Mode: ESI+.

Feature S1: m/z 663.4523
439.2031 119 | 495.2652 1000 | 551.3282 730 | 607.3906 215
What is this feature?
[M+H]+ of C42H63O4P; probably Tris(2,4-di-tert-butylphenyl)phosphate, CC(C)(C)c1ccc(OP(=O)(Oc2ccc(C(C)(C)C)cc2C(C)(C)C)Oc2ccc(C(C)(C)C)cc2C(C)(C)C)c(C(C)(C)C)c1 or a near isomer. Observed at 80.2 min.
Possible structures for C42H63O4P [M+H]+ (probability): 49% Tris(2,4-di-tert-butylphenyl)phosphate, CC(C)(C)c1ccc(OP(=O)(Oc2ccc(C(C)(C)C)cc2C(C)(C)C)Oc2ccc(C(C)(C)C)cc2C(C)(C)C)c(C(C)(C)C)c1; 4% tris(3,5-ditert-butylphenyl) phosphate, CC(C)(C)c1cc(OP(=O)(Oc2cc(C(C)(C)C)cc(C(C)(C)C)c2)Oc2cc(C(C)(C)C)cc(C(C)(C)C)c2)cc(C(C)(C)C)c1; 47% other

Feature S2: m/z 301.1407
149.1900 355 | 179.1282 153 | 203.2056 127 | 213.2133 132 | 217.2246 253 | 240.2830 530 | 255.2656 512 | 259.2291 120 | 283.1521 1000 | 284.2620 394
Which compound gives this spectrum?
Tentative composition C16H22NaO4+. This scan alone may not settle the call. Observed at 80.3 min.

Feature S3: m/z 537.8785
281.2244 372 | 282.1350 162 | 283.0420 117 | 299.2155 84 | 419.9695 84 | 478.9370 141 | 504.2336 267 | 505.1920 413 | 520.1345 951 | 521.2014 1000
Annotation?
Likely inorganic or metal-containing ion. This scan alone may not settle the call. Observed at 80.3 min.

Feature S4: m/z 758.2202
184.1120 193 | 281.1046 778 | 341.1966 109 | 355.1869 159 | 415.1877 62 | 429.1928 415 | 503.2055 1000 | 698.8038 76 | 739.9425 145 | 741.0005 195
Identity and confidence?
Likely siloxane background ion. This scan alone may not settle the call. Observed at 80.3 min.

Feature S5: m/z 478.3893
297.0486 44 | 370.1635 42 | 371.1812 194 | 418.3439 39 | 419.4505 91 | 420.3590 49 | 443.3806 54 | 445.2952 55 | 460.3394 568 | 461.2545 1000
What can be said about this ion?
Tentative composition C29H52NO4+. This scan alone may not settle the call. Some main peaks are unassigned, so the spectrum may be mixed. Observed at 80.3 min.

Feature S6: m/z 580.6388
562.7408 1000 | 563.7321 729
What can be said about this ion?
Likely inorganic or metal-containing ion. This scan alone may not settle the call. Observed at 80.4 min.

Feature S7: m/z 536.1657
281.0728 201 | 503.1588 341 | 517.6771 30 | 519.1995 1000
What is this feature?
Likely siloxane background ion. This scan alone may not settle the call. Observed at 80.5 min.

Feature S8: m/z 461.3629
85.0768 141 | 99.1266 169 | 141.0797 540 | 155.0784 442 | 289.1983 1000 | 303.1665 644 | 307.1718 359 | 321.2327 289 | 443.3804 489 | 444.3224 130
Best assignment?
Tentative composition C29H49O4+. This scan alone may not settle the call. Some main peaks are unassigned, so the spectrum may be mixed. Observed at 80.5 min.

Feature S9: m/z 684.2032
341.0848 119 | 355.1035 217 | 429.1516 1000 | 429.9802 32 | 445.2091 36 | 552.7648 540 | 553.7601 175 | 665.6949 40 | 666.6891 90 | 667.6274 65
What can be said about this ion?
Likely siloxane background ion. This scan alone may not settle the call. Observed at 80.6 min.

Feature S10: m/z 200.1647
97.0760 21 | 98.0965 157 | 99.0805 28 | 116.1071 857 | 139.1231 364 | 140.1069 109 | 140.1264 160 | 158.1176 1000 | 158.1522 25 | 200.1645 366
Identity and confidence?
C11H22NO2+; most likely C11H21NO2 as [M+H]+. No structure assigned. Observed at 80.6 min.

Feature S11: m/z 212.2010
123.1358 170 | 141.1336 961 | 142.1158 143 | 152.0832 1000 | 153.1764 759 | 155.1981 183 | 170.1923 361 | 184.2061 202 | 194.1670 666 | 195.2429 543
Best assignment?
Tentative composition C13H26NO+. This scan alone may not settle the call. Some main peaks are unassigned, so the spectrum may be mixed. Observed at 80.7 min.

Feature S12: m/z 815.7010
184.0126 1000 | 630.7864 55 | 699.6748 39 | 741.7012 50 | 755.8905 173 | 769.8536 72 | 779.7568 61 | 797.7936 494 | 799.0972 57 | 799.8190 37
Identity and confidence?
Tentatively the lipid SM 42:1;O2 (C47H95N2O6P, [M+H]+). This scan alone may not settle the call. Observed at 80.7 min.

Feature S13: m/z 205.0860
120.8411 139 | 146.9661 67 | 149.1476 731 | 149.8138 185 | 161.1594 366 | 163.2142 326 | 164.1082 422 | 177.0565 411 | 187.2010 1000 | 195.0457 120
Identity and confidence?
Tentative composition C12H13O3+. This scan alone may not settle the call. Some main peaks are unassigned, so the spectrum may be mixed. Observed at 80.8 min.

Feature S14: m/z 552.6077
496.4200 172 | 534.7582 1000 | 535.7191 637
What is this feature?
Likely inorganic or metal-containing ion. Observed at 80.8 min.

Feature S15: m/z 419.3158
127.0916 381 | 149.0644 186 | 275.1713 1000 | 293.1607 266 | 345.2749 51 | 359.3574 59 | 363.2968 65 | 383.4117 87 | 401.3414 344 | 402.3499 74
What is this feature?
Tentative composition C26H43O4+. This scan alone may not settle the call. Some main peaks are unassigned, so the spectrum may be mixed. Observed at 80.8 min.

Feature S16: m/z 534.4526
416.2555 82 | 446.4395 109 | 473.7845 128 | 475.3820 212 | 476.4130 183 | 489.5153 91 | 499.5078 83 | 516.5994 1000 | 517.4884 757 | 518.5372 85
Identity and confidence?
Tentative composition C33H60NO4+. This scan alone may not settle the call. Observed at 80.9 min.

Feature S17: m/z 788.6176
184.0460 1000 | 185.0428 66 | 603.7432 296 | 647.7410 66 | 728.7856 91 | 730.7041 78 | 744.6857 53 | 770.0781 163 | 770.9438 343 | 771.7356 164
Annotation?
Tentative composition C44H87NO8P+. This scan alone may not settle the call. Observed at 81.0 min.

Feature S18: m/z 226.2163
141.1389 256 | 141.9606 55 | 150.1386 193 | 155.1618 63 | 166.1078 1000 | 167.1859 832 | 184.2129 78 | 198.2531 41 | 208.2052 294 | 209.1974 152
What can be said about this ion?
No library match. No confident formula. Mass differences fit H2O to 208.2052. Observed at 81.0 min.

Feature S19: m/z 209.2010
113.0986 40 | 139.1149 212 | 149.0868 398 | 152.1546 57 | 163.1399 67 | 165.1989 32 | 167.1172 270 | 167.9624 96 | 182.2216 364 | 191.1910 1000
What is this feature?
Ion formula C13H25N2+; adduct and structure open. This scan alone may not settle the call. Some main peaks are unassigned, so the spectrum may be mixed. Observed at 81.1 min.

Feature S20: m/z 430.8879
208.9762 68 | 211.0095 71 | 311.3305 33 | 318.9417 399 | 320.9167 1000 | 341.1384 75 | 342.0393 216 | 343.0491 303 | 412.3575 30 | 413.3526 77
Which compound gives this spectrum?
Likely inorganic or metal-containing ion. This scan alone may not settle the call. Observed at 81.1 min.

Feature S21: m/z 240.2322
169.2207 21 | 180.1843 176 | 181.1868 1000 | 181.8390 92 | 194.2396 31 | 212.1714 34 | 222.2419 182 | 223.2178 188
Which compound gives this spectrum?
Tentative composition C15H30NO+. This scan alone may not settle the call. Some main peaks are unassigned, so the spectrum may be mixed. Observed at 81.2 min.

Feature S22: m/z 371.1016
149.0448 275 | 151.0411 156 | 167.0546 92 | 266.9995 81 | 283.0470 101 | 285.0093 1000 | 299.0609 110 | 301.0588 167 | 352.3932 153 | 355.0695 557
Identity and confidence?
Likely siloxane background ion. This scan alone may not settle the call. Observed at 81.2 min.

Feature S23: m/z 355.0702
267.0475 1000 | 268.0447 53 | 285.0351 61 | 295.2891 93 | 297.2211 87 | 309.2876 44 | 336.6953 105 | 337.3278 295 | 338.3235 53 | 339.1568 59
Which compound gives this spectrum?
Likely siloxane background ion. This scan alone may not settle the call. Observed at 81.2 min.

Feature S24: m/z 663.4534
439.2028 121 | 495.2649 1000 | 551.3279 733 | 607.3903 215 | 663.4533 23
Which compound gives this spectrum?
[M+H]+ of C42H63O4P; probably Tris(2,4-di-tert-butylphenyl)phosphate, CC(C)(C)c1ccc(OP(=O)(Oc2ccc(C(C)(C)C)cc2C(C)(C)C)Oc2ccc(C(C)(C)C)cc2C(C)(C)C)c(C(C)(C)C)c1 or a near isomer. Observed at 81.3 min.
Possible structures for C42H63O4P [M+H]+ (probability): 49% Tris(2,4-di-tert-butylphenyl)phosphate, CC(C)(C)c1ccc(OP(=O)(Oc2ccc(C(C)(C)C)cc2C(C)(C)C)Oc2ccc(C(C)(C)C)cc2C(C)(C)C)c(C(C)(C)C)c1; 4% tris(3,5-ditert-butylphenyl) phosphate, CC(C)(C)c1cc(OP(=O)(Oc2cc(C(C)(C)C)cc(C(C)(C)C)c2)Oc2cc(C(C)(C)C)cc(C(C)(C)C)c2)cc(C(C)(C)C)c1; 47% other

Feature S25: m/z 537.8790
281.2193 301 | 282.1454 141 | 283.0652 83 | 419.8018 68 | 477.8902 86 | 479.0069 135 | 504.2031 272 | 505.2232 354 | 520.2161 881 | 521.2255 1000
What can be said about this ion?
Likely inorganic or metal-containing ion. This scan alone may not settle the call. Observed at 81.4 min.

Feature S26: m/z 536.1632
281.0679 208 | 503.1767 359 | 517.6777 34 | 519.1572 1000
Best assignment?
Likely siloxane background ion. This scan alone may not settle the call. Observed at 81.6 min.

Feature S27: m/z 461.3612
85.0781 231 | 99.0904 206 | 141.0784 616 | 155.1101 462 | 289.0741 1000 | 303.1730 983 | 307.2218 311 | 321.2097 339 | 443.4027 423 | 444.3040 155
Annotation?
Tentative composition C29H49O4+. This scan alone may not settle the call. Some main peaks are unassigned, so the spectrum may be mixed. Observed at 81.6 min.

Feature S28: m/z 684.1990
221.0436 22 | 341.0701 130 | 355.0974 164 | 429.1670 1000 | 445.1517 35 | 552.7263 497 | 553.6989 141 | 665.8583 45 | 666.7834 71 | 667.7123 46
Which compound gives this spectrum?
Likely siloxane background ion. This scan alone may not settle the call. Observed at 81.7 min.

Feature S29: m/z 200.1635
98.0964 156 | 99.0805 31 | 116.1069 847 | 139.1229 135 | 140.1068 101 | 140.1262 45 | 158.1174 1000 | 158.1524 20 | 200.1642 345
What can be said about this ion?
C11H22NO2+; most likely C11H21NO2 as [M+H]+. No structure assigned. Observed at 81.7 min.

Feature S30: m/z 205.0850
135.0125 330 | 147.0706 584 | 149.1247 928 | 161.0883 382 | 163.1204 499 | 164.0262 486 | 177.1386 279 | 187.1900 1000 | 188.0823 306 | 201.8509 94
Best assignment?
Tentative composition C12H13O3+. This scan alone may not settle the call. Some main peaks are unassigned, so the spectrum may be mixed. Observed at 81.8 min.

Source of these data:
Source: Homo sapiens
Acquired on: LTQ Orbitrap Velos
Preparation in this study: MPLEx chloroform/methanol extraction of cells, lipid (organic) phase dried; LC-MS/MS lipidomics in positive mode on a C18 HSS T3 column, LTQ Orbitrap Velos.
Treatment: mock infection (control)
Material: primary lung fibroblasts
Method: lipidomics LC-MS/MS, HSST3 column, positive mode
Time: 48 h
Dataset: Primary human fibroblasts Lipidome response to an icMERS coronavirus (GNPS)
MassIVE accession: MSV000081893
